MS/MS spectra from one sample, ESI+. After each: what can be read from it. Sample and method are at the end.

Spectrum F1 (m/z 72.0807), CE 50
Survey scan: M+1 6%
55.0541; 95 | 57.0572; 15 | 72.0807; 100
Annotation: Composition C4H10N+; not identified further. RT 79 s.
Assigned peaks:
  72.0807 = precursor
  55.0541 = C4H7+ (NH3 lost)

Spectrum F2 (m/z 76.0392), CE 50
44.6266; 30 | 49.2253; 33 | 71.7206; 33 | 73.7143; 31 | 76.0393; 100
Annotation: Tentative composition C2H6NO2+. A better scan would help confirm this. Some main peaks are unassigned, so the spectrum may be mixed. RT 78 s.

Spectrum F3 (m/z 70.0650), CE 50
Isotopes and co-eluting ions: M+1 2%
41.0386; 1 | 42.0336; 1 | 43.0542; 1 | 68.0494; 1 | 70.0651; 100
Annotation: C4H8N+; most likely C4H7N as [M+H]+. No structure assigned. RT 88 s.
Chance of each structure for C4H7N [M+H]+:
  1-Pyrroline, C1=NCCC1: 0.20
  not listed: 0.80
Assigned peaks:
  70.0651 = precursor
  43.0542 = C3H7+ (HCN lost)
  42.0336 = C2H4N+ (C2H4 lost)
  41.0386 = C3H5+ (CH3N lost)

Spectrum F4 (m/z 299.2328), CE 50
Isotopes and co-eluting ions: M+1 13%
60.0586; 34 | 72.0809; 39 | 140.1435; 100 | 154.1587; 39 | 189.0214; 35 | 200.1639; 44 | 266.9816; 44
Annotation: C16H31N2O3+; most likely C16H30N2O3 as [M+H]+. No structure assigned. Likely class: Carboxylic acids and derivatives. RT 86 s.
Assigned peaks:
  200.1639 = C11H22NO2+ (C5H9NO lost)
  154.1587 = C10H20N+
  140.1435 = C9H18N+
  72.0809 = C4H10N+

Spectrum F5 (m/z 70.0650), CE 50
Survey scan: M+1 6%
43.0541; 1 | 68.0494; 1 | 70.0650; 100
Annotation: Composition C4H8N+; not identified further. Possibly formed in the source. RT 74 s.
Assigned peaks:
  70.0650 = precursor
  43.0541 = C3H7+ (HCN lost)

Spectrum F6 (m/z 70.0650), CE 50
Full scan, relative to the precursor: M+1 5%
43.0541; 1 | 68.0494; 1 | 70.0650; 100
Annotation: Composition C4H8N+; not identified further. Possibly formed in the source. RT 83 s.

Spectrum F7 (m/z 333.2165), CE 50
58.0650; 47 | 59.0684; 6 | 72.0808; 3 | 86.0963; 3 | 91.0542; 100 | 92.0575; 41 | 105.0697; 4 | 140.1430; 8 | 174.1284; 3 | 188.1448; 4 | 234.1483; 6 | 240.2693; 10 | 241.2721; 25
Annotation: Tentative composition C19H29N2O3+. The spectrum may be mixed. RT 87 s.
Assigned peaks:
  234.1483 = C14H20NO2+ (C5H9NO lost)
  140.1430 = C9H18N+
  91.0542 = C7H7+
  58.0650 = C3H8N+

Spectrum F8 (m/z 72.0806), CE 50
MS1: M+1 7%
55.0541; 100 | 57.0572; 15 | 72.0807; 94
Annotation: Composition C4H10N+; not identified further. RT 83 s.
Assigned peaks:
  72.0807 = precursor
  55.0541 = C4H7+ (NH3 lost)

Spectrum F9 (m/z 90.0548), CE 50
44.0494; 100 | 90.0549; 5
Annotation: C3H8NO2+; most likely C3H7NO2 as [M+H]+. No structure assigned. A better scan would help confirm this. RT 73 s.
Chance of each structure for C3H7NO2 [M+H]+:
  Alanine, CC(N)C(=O)O: 0.28
  not listed: 0.72
Assigned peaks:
  90.0549 = precursor
  44.0494 = C2H6N+ (CH2O2 lost)

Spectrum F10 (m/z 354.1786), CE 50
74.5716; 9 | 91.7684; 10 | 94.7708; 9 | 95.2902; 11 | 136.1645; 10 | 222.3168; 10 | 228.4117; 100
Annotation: Composition C15H29KN3O4+; not identified further. This ion alone may not settle the call. Some main peaks are unassigned, so the spectrum may be mixed. RT 82 s.

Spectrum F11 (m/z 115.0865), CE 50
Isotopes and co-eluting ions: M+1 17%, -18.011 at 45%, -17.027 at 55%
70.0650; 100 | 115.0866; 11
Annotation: Composition C5H11N2O+; not identified further. A better scan would help confirm this. RT 80 s.
Chance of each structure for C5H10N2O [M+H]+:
  prolinamide, NC(=O)C1CCCN1: 0.22
  3-aminopiperidin-2-one, NC1CCCNC1=O: 0.03
  not listed: 0.75
Assigned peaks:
  115.0866 = precursor
  70.0650 = C4H8N+ (CH3NO lost)

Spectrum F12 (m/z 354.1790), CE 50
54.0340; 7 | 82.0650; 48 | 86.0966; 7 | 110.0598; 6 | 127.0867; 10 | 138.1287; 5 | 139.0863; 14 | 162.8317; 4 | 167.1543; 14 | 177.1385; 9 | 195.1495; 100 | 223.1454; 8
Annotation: C15H29KN3O4+; most likely C15H29N3O4 as [M+K]+. No structure assigned. This ion alone may not settle the call. The spectrum may be mixed. RT 87 s.
Assigned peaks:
  223.1454 = C12H24KO+
  195.1495 = C11H19N2O+
  177.1385 = C11H17N2+
  167.1543 = C10H19N2+
  139.0863 = C7H11N2O+
  127.0867 = C6H11N2O+
  110.0598 = C6H8NO+
  86.0966 = C5H12N+
  82.0650 = C5H8N+
  54.0340 = C3H4N+

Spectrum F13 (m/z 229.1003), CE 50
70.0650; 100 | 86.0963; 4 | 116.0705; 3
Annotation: Tentative composition C10H17N2O2S+. This spectrum alone may not be enough to confirm it. The spectrum may be mixed. RT 76 s.
Chance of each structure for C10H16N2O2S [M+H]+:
  cyclo(methionylpropyl), CSCCC1NC(=O)C2CCCN2C1=O: 0.35
  not listed: 0.65
Assigned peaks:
  70.0650 = C4H8N+

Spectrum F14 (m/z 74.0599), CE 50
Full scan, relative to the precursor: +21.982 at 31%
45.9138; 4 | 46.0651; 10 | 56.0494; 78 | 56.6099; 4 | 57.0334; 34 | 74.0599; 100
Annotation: C3H8NO+; most likely C3H7NO as [M+H]+. No structure assigned. RT 84 s.
Chance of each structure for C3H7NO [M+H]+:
  Aminoacetone, CC(=O)CN: 0.39
  Propanamide, CCC(N)=O: 0.09
  2-aminoprop-2-en-1-ol, C=C(N)CO: 0.03
  not listed: 0.49
Assigned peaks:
  74.0599 = precursor
  57.0334 = C3H5O+ (NH3 lost)
  56.0494 = C3H6N+ (H2O lost)
  46.0651 = C2H8N+ (CO lost)

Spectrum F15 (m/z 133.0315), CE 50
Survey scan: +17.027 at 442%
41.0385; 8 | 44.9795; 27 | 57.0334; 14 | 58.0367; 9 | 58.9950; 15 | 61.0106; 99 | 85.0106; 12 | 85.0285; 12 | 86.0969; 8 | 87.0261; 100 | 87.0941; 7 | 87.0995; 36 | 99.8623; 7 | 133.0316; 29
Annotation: C5H9O2S+; most likely C5H8O2S as [M+H]+. No structure assigned. RT 77 s.
Chance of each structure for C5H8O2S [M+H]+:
  3-methylsulfanyloxolan-2-one, CSC1CCOC1=O: 0.19
  not listed: 0.81
Assigned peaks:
  133.0316 = precursor
  87.0261 = C4H7S+ (CH2O2 lost)
  85.0285 = C4H5O2+ (CH4S lost)
  85.0106 = C4H5S+ (CH4O2 lost)
  61.0106 = C2H5S+ (C3H4O2 lost)
  58.9950 = C2H3S+ (C3H6O2 lost)
  57.0334 = C3H5O+ (C2H4OS lost)
  44.9795 = CHS+ (C4H8O2 lost)
  41.0385 = C3H5+ (C2H4O2S lost)

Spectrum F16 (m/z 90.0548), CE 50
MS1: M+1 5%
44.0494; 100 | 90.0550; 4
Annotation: Tentatively Alanine, CC(N)C(=O)O (C3H7NO2, [M+H]+). Likely class: Carboxylic acids and derivatives. RT 78 s.
Chance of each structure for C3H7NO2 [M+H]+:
  Alanine, CC(N)C(=O)O: 0.51
  Sarcosine, CNCC(=O)O: 0.13
  not listed: 0.36
Assigned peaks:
  90.0550 = precursor
  44.0494 = C2H6N+ (CH2O2 lost)

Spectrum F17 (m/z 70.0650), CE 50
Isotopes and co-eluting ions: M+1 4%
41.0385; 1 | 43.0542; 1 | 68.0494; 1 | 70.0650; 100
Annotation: Composition C4H8N+; not identified further. RT 79 s.
Assigned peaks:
  70.0650 = precursor
  43.0542 = C3H7+ (HCN lost)
  41.0385 = C3H5+ (CH3N lost)

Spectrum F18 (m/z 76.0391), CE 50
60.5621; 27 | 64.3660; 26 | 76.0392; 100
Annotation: Tentative composition C2H6NO2+. A better scan would help confirm this. RT 84 s.

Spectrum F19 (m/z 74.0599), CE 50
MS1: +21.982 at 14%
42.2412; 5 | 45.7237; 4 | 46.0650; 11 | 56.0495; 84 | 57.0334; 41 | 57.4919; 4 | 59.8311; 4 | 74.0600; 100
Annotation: C3H8NO+; most likely C3H7NO as [M+H]+. No structure assigned. RT 78 s.
Chance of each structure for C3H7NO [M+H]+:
  Aminoacetone, CC(=O)CN: 0.39
  Propanamide, CCC(N)=O: 0.09
  2-aminoprop-2-en-1-ol, C=C(N)CO: 0.03
  not listed: 0.49
Assigned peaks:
  74.0600 = precursor
  57.0334 = C3H5O+ (NH3 lost)
  56.0495 = C3H6N+ (H2O lost)
  46.0650 = C2H8N+ (CO lost)

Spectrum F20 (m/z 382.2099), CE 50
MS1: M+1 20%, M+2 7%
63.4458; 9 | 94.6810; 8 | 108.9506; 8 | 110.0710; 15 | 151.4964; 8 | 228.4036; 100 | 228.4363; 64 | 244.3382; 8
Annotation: Composition C17H33KN3O4+; not identified further. This ion alone may not settle the call. Some main peaks are unassigned, so the spectrum may be mixed. RT 75 s.

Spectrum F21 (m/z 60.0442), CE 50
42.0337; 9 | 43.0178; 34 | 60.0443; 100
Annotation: [M+H]+ of C2H5NO, probably Acetamide, CC(N)=O. Likely class: Carboximidic acids and derivatives. RT 84 s.
Chance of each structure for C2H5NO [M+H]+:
  Acetamide, CC(N)=O: 0.81
  not listed: 0.19
Assigned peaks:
  60.0443 = precursor
  43.0178 = C2H3O+ (NH3 lost)
  42.0337 = C2H4N+ (H2O lost)

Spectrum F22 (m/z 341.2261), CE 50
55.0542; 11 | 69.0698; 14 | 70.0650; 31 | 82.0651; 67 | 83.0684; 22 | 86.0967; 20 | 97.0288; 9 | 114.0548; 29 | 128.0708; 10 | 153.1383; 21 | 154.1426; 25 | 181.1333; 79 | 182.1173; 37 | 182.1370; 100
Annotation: C17H30N3O4+; most likely C17H29N3O4 as [M+H]+. No structure assigned. What was isolated is the M+1 isotope of that ion. RT 87 s.

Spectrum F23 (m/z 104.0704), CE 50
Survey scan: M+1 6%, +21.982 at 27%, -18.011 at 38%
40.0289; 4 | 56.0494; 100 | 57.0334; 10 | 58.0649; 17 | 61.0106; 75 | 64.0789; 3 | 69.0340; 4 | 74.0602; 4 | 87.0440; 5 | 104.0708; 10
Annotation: C4H10NO2+; most likely C4H9NO2 as [M+H]+. No structure assigned. RT 74 s.
Chance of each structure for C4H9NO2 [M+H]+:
  (3-aminooxetan-3-yl)methanol, NC1(CO)COC1: 0.11
  not listed: 0.89
Assigned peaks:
  104.0708 = precursor
  87.0440 = C4H7O2+ (NH3 lost)
  74.0602 = C3H8NO+ (CH2O lost)
  58.0649 = C3H8N+ (CH2O2 lost)
  57.0334 = C3H5O+ (CH5NO lost)
  56.0494 = C3H6N+ (CH4O2 lost)

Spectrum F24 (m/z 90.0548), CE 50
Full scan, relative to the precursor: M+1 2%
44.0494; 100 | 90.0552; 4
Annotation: Composition C3H8NO2+; not identified further. RT 87 s.
Assigned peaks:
  90.0552 = precursor
  44.0494 = C2H6N+ (CH2O2 lost)

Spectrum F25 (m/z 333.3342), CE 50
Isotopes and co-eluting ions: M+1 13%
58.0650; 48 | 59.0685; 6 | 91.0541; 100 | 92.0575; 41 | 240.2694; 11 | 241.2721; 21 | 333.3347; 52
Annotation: Likely Benzyl-dimethyl-tetradecylammonium, CCCCCCCCCCCCCC[N+](C)(C)Cc1ccccc1 or a close isomer (C23H42N, [M]+). Likely class: Benzene and substituted derivatives. What was isolated is the M+1 isotope of that ion. RT 81 s.

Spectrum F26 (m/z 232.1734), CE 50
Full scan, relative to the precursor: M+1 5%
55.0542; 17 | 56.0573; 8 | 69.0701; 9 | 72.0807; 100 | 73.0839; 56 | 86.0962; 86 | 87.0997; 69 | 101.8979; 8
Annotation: Tentatively ValylIsoleucine, CCC(C)C(NC(=O)C(N)C(C)C)C(=O)O or a related isomer (C11H22N2O3, [M+H]+). Likely class: Carboxylic acids and derivatives. What was isolated is the M+1 isotope of that ion. RT 77 s.

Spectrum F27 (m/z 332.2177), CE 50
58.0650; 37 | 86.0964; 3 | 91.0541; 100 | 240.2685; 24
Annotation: Tentative composition C15H30N3O5+. This ion alone may not settle the call. The spectrum may be mixed. RT 85 s.
Assigned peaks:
  91.0541 = C7H7+
  58.0650 = C3H8N+

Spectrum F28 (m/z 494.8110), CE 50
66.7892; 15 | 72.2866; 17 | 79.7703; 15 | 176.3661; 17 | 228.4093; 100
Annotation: Reads as inorganic or metal-containing ion. A better scan would help confirm this. RT 80 s.

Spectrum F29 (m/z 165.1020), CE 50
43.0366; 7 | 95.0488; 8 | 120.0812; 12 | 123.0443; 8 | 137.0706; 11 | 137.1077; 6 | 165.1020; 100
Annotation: C9H13N2O+; most likely C9H12N2O as [M+H]+. No structure assigned. RT 83 s.
Chance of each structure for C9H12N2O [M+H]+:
  NC(=O)C(N)Cc1ccccc1: 0.14
  3-amino-5,6,7,8-tetrahydro-1H-quinolin-2-one, Nc1cc2c([nH]c1=O)CCCC2: 0.07
  not listed: 0.79
Assigned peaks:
  165.1020 = precursor
  137.1077 = C8H13N2+ (CO lost)
  137.0706 = C7H9N2O+ (C2H4 lost)
  120.0812 = C8H10N+ (CH3NO lost)
  95.0488 = C6H7O+ (C3H6N2 lost)

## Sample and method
Sample origin: Escherichia coli
MS platform: Thermo Orbitrap Exploris 240
Dose: 4x MIC
Strain: clinical isolate
Time: 4 h
Material: culture supernatant
Title: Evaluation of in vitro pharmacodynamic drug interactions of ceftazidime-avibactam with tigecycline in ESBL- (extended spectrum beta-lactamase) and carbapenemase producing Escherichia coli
